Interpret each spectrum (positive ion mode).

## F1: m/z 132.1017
86.096/100% <C5H12N+ (CH2O2 lost)>
132.101/90% <C6H14NO2+ precursor>
-> Ion C6H14NO2+, likely [M+H]+ of C6H13NO2; structure open. Likely class: Carboxylic acids and derivatives. A better scan would help confirm this. Confidence 0.92. Observed at 20 s.
Structure candidates for C6H13NO2 [M+H]+, most likely first: 2-(propylamino)propanoic acid, CCCNC(C)C(=O)O, p=0.09; Leucine, CC(C)CC(N)C(=O)O, p=0.08; not listed, p=0.83

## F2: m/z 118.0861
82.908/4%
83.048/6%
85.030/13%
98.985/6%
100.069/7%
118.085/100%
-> Composition C5H12NO2+; not identified further. Observed at 20 s.

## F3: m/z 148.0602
84.044/29% <C4H6NO+ (CH2O2 + H2O lost)>
84.080/16%
88.038/7%
101.115/5%
102.055/39% <C4H8NO2+ (CH2O2 lost)>
102.081/8%
104.056/8%
105.002/4%
106.053/7%
129.020/6%
130.049/42% <C5H8NO3+ (H2O lost)>
130.085/16%
134.023/5%
137.028/6%
148.059/100% <C5H10NO4+ precursor>
-> Likely glutamic acid, NC(CCC(=O)O)C(=O)O (C5H9NO4, [M+H]+). A better scan would help confirm this. Confidence 0.88. Observed at 21 s.
Structure candidates for C5H9NO4 [M+H]+, most likely first: glutamic acid, NC(CCC(=O)O)C(=O)O, p=0.88; not listed, p=0.12

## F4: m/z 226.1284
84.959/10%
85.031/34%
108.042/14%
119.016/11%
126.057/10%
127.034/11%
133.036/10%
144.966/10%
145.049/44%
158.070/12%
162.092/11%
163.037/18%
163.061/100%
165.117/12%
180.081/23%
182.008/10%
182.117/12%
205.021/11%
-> Ion C8H20NO6+, likely [M+NH4]+ of C8H16O6; structure open. Observed at 22 s.

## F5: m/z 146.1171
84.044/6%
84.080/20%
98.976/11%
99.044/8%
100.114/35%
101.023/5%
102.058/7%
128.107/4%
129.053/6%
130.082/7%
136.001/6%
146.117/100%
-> Composition C7H16NO2+; not identified further. Observed at 22 s.

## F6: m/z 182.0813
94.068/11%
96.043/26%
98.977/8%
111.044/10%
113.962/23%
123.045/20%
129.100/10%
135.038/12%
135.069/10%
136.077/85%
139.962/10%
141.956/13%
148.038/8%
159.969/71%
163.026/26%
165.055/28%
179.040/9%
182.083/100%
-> Losses from the precursor: NH3 to 165.055, CH2O2 to 136.077. By mass alone: 111.044 C6H7O2+. Observed at 23 s.

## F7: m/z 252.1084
84.043/9%
88.042/9%
116.964/11%
134.997/9%
136.062/100% <C5H6N5+>
137.046/17% <C5H5N4O+>
142.110/10%
150.945/9%
172.042/10%
195.015/10%
199.102/9%
205.061/13%
205.093/12%
211.102/12%
215.058/10%
227.000/11%
242.063/12%
252.107/26% <C10H14N5O3+ precursor>
-> Ion C10H14N5O3+, likely [M+H]+ of C10H13N5O3; structure open. A better scan would help confirm this. Confidence 0.84. Observed at 23 s.
Structure candidates for C10H13N5O3 [M+H]+, most likely first: cordycepin, Nc1ncnc2c1ncn2C1OC(CO)CC1O, p=0.09; 5'-deoxyadenosine, CC1OC(n2cnc3c(N)ncnc32)C(O)C1O, p=0.08; Deoxyadenosine, Nc1ncnc2c1ncn2C1CC(O)C(CO)O1, p=0.05; Oxetanocin A, Nc1ncnc2c1ncn2C1OC(CO)C1CO, p=0.04; not listed, p=0.74

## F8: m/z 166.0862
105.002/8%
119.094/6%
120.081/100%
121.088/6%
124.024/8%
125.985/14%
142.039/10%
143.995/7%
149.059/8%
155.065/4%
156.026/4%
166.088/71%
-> Losses from the precursor: CH2O2 to 120.081. By mass alone: 120.081 C8H10N+. Often a marker: 120.081 (phenylalanine immonium); isomers are possible. Tentative formulas, best first: C9H12NO2+ (23% of fragment height). Observed at 23 s.

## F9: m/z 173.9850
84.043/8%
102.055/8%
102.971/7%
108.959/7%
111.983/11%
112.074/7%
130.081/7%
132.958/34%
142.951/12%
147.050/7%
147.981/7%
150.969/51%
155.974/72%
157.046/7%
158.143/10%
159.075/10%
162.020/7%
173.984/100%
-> Reads as inorganic or metal-containing ion. Confidence 0.80. Observed at 24 s.

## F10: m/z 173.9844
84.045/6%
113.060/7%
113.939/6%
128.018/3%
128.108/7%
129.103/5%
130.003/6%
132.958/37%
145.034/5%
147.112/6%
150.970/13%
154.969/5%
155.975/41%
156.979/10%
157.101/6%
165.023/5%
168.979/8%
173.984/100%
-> Reads as inorganic or metal-containing ion. A better scan would help confirm this. Confidence 0.78. Observed at 26 s.

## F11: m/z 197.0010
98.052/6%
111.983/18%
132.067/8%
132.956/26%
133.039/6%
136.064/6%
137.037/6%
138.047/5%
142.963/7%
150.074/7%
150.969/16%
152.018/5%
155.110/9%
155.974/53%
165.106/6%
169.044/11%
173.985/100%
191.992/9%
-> Reads as inorganic or metal-containing ion. Confidence 0.80. Observed at 27 s.

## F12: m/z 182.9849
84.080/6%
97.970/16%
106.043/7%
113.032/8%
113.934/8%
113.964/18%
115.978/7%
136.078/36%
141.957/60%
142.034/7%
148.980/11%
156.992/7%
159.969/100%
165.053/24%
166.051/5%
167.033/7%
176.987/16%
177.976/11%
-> Reads as inorganic or metal-containing ion. Confidence 0.80. Observed at 27 s.

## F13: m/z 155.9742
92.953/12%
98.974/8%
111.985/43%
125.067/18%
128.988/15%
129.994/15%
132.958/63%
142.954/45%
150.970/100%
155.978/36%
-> Reads as inorganic or metal-containing ion. Confidence 0.80. Observed at 28 s.

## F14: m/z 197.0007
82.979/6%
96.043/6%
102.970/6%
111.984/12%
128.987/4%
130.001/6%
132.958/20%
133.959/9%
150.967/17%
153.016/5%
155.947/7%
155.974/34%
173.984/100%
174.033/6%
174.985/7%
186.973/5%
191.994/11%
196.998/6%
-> Reads as inorganic or metal-containing ion. Confidence 0.80. Observed at 28 s.

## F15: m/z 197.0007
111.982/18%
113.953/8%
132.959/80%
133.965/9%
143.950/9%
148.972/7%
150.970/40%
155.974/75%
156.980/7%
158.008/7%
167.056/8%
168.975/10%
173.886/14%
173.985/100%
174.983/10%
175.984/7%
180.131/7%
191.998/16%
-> Reads as inorganic or metal-containing ion. Confidence 0.80. Observed at 29 s.

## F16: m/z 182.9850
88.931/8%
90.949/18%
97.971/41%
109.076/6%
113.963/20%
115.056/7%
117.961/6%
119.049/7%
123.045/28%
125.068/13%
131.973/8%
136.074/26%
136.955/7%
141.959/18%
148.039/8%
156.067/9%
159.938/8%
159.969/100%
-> Reads as inorganic or metal-containing ion. A better scan would help confirm this. Confidence 0.78. Observed at 29 s.

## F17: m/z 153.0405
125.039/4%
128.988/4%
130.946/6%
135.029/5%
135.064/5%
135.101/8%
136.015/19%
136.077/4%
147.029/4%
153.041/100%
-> Ion formula probably C5H5N4O2+. Observed at 29 s.

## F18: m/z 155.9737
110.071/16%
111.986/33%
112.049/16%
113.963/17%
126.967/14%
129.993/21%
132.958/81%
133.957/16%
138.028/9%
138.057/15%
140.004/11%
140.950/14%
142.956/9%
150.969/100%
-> Reads as inorganic or metal-containing ion. Confidence 0.80. Observed at 30 s.

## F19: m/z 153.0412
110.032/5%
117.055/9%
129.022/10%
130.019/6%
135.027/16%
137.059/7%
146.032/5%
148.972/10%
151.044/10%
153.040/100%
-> Ion formula probably C5H5N4O2+. A better scan would help confirm this. Observed at 31 s.

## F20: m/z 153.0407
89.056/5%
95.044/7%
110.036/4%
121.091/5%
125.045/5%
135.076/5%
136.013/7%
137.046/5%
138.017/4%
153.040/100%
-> Ion formula probably C5H5N4O2+. Observed at 32 s.

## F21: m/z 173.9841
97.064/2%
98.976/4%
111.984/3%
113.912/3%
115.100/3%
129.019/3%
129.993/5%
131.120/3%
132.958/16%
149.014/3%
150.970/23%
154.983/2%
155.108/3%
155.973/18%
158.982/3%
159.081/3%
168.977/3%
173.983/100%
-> Reads as inorganic or metal-containing ion. Confidence 0.80. Observed at 45 s.

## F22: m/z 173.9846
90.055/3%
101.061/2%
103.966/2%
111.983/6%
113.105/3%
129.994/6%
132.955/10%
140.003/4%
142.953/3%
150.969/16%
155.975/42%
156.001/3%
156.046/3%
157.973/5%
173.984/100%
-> Reads as inorganic or metal-containing ion. Confidence 0.80. Observed at 49 s.

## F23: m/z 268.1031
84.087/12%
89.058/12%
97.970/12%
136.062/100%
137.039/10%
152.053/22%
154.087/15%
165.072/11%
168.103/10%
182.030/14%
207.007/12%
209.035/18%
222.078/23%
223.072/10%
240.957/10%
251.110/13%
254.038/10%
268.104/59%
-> Ion formula probably C10H14N5O4+. A better scan would help confirm this. Observed at 54 s.

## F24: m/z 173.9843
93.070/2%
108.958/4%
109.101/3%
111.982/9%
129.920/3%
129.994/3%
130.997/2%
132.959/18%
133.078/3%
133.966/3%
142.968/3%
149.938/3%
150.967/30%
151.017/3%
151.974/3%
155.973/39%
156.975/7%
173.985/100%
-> Reads as inorganic or metal-containing ion. Confidence 0.80. Observed at 58 s.

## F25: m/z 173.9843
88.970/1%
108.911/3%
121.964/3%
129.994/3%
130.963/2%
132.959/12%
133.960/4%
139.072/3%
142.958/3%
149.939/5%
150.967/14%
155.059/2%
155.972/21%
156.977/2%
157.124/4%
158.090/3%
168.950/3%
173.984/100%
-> Reads as inorganic or metal-containing ion. Confidence 0.80. Observed at 59 s.

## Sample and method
Sample origin: Mus musculus
Instrument: Bruker impact HD (Q-TOF)
Time: embryonic day 15.5
Title: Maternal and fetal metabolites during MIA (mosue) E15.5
